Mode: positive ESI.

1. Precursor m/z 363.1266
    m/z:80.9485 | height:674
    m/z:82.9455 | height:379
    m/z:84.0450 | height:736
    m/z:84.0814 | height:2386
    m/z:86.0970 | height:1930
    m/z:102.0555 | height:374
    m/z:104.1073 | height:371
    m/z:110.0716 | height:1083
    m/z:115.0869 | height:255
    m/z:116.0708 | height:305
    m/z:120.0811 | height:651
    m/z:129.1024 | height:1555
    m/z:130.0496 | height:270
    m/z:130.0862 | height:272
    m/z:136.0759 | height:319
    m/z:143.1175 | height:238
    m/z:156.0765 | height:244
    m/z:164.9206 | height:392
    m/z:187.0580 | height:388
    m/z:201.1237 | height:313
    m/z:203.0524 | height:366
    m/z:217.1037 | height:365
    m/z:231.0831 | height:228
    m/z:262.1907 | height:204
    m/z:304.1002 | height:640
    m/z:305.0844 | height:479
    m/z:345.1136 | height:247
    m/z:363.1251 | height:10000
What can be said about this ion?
Fragments with one fitting formula: 156.0765 C6H10N3O2+, 136.0759 C8H10NO+, 130.0862 C6H12NO2+, 130.0496 C5H8NO3+, 129.1024 C6H13N2O+, 120.0811 C8H10N+, 116.0708 C5H10NO2+, 115.0869 C5H11N2O+, 110.0716 C5H8N3+, 104.1073 C5H14NO+, 102.0555 C4H8NO2+, 86.0970 C5H12N+, 84.0814 C5H10N+, 84.0450 C4H6NO+. Retention 0.7 min.

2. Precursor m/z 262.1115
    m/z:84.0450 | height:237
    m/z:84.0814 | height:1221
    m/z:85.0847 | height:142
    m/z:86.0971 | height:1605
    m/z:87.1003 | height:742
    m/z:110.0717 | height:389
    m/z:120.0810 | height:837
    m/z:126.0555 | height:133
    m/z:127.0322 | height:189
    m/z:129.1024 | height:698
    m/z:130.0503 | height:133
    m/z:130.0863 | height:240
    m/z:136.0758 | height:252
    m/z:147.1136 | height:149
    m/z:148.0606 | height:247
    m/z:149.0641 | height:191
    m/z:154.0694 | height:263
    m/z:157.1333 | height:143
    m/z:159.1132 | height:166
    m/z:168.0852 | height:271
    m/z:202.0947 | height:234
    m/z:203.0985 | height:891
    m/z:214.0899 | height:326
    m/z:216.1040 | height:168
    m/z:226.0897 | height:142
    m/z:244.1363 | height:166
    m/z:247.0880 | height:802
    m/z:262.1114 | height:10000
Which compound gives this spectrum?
Likely formula C10H16N2O6 ([M+H]+, ion C10H17N2O6+). The selected precursor is its M+1 isotope peak. Estimated probability 0.80. Retention 0.9 min.

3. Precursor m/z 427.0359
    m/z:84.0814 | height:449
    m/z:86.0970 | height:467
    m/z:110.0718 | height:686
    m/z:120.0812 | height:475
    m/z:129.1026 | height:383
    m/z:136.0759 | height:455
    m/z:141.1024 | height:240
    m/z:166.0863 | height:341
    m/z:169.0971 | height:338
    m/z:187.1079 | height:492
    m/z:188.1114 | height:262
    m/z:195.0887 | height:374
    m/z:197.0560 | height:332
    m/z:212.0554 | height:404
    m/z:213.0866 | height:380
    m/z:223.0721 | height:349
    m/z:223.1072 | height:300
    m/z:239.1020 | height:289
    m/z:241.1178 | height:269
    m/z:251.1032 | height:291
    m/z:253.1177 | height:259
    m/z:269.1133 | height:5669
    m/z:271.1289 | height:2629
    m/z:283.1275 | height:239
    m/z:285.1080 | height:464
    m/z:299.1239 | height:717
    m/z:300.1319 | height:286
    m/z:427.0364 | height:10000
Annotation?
Fragments with one fitting formula: 169.0971 C8H13N2O2+, 136.0759 C8H10NO+, 129.1026 C6H13N2O+, 120.0812 C8H10N+, 86.0970 C5H12N+, 84.0814 C5H10N+. Retention 1.2 min.

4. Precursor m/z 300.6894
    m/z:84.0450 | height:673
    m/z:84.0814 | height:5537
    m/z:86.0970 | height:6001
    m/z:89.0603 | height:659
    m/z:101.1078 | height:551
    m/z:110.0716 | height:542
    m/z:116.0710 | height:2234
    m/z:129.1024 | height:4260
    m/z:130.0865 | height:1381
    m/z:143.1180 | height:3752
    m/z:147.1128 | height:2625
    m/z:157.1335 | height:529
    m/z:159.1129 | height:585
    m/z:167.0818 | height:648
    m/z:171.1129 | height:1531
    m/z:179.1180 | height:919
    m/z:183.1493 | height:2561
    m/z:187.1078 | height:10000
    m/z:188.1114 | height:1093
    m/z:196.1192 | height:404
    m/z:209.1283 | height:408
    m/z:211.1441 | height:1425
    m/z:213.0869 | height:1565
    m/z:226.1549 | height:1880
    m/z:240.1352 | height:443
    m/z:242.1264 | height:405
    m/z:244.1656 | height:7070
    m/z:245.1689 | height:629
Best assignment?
Fragments with one fitting formula: 89.0603 C4H9O2+, 86.0970 C5H12N+, 84.0814 C5H10N+, 84.0450 C4H6NO+. Retention 1.9 min.

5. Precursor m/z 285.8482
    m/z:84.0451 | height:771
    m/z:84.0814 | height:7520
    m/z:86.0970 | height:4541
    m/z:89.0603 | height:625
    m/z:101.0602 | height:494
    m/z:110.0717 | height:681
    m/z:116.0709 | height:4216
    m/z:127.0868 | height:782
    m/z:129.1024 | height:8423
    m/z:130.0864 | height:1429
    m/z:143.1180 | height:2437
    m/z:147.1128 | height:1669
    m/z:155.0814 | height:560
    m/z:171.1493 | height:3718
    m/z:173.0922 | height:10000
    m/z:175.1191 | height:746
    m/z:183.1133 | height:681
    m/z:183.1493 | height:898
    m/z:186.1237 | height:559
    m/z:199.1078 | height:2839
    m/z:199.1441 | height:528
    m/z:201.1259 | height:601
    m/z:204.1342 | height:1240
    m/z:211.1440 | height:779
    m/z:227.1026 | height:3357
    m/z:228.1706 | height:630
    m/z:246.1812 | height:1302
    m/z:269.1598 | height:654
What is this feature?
Fragments with one fitting formula: 84.0814 C5H10N+, 84.0451 C4H6NO+. Retention 2.1 min.

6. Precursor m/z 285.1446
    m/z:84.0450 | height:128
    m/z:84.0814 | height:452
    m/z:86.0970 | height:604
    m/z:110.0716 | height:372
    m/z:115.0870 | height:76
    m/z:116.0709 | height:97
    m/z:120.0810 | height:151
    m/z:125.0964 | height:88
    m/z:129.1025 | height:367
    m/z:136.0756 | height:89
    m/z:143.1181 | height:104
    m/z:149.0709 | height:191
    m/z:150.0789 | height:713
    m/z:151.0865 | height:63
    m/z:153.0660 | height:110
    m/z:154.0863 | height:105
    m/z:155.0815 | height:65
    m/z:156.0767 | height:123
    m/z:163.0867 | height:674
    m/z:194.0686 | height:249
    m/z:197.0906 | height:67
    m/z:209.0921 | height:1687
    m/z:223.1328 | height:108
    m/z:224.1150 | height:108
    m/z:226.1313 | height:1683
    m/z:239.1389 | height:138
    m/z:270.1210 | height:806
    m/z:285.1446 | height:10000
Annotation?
Likely Palythene, CC=CNC1=C(OC)C(=NCC(=O)O)CC(O)(CO)C1 (C13H20N2O5, [M+H]+). Class: Carboxylic acids and derivatives. Estimated probability 0.72. Retention 2.3 min.
Chance of each structure for C13H20N2O5 [M+H]+: Palythene, CC=CNC1=C(OC)C(=NCC(=O)O)CC(O)(CO)C1, p=0.72; something else, p=0.28
Fragment ions: m/z 84.0450 C4H6NO+; m/z 84.0814 C5H10N+; m/z 86.0970 C5H12N+; m/z 115.0870 C5H11N2O+; m/z 116.0709 C5H10NO2+; m/z 120.0810 C8H10N+; m/z 125.0964 C8H13O+; m/z 129.1025 C6H13N2O+; m/z 136.0756 C8H10NO+; m/z 143.1181 C7H15N2O+; m/z 149.0709 C8H9N2O+; m/z 150.0789 C8H10N2O+•; m/z 153.0660 C7H9N2O2+; m/z 154.0863 C8H12NO2+; m/z 163.0867 C9H11N2O+; m/z 194.0686 C9H10N2O3+•; m/z 209.0921 C10H13N2O3+; m/z 226.1313 C11H18N2O3+•; m/z 239.1389 C12H19N2O3+; m/z 270.1210 C12H18N2O5+•; m/z 285.1446 precursor

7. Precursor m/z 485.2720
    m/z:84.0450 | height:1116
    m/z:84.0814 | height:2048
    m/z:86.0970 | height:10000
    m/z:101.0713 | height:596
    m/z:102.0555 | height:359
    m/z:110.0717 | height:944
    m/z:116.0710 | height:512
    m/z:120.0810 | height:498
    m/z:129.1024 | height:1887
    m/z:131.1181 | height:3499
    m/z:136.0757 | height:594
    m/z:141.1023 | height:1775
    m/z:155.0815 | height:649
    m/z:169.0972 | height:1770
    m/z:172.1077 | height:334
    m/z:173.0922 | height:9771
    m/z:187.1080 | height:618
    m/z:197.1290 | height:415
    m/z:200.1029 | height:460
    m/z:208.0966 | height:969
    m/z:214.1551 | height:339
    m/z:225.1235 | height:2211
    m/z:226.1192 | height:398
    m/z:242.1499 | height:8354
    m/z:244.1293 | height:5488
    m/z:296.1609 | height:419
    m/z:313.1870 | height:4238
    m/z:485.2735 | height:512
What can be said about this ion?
Ranked ion formulas (unconfirmed): C21H37N6O7+ 0.20. Fragments with one fitting formula: 173.0922 C7H13N2O3+, 169.0972 C8H13N2O2+, 155.0815 C7H11N2O2+, 141.1023 C7H13N2O+, 136.0757 C8H10NO+, 131.1181 C6H15N2O+, 129.1024 C6H13N2O+, 116.0710 C5H10NO2+, 110.0717 C5H8N3+, 101.0713 C4H9N2O+, 86.0970 C5H12N+, 84.0814 C5H10N+, 84.0450 C4H6NO+. Retention 2.6 min.

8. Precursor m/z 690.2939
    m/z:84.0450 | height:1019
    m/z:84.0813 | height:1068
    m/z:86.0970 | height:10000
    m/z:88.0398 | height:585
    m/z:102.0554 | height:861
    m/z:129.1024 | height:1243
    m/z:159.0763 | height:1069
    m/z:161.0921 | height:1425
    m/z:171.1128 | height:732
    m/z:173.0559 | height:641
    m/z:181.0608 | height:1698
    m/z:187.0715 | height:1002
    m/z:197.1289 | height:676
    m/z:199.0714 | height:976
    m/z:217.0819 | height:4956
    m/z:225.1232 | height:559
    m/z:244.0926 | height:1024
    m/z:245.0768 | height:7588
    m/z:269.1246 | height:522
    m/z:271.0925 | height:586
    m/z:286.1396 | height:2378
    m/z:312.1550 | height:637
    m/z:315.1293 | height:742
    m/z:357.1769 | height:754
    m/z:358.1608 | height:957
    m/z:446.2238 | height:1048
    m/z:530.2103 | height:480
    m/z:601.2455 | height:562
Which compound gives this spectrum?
Fragments with one fitting formula: 173.0559 C6H9N2O4+, 171.1128 C8H15N2O2+, 161.0921 C6H13N2O3+, 159.0763 C6H11N2O3+, 129.1024 C6H13N2O+, 102.0554 C4H8NO2+, 88.0398 C3H6NO2+, 86.0970 C5H12N+, 84.0813 C5H10N+, 84.0450 C4H6NO+. Retention 2.7 min.

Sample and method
Study organism: Lingulodinium
MS platform: Q Exactive
Run details: method: positive mode; setting: coastal pier, red tide bloom; material: seawater dissolved organic matter (PPL extracted)
Title: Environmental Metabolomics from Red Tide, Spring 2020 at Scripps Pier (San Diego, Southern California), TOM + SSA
